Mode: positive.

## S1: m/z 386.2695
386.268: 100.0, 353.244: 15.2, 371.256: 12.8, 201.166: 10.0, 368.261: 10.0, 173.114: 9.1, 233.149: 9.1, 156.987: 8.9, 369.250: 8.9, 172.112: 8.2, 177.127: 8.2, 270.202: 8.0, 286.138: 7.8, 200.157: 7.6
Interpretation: Best ion formula, uncertain: C24H36NO3+. Retention time: 4.0 min.

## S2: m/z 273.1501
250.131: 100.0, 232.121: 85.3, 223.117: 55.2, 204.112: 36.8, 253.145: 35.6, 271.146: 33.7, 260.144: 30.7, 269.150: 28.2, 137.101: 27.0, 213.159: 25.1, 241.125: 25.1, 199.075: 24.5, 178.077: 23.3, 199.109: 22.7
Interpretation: Losses from the precursor: HF to 253.145, CH4O to 241.125. Retention time: 4.3 min.

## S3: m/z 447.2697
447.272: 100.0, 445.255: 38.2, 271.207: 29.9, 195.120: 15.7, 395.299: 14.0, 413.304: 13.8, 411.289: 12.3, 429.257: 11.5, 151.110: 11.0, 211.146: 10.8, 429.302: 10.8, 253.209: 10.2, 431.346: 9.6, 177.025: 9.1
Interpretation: Best ion formula, uncertain: C24H40NaO6+. This scan alone may not settle the call. Retention time: 4.4 min.

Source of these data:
Source: Mus musculus
Acquired on: maXis
Run details: genotype: Cd8a knockout; antibiotics: none; material: feces; method: reverse phase C18, ESI positive, maXis Impact HD; strain: B6; treatment: high-fat diet; time: 6 months; health: FVB NASH driven HCC, CD8ko; extract: ethanol-water (9:1)
Study: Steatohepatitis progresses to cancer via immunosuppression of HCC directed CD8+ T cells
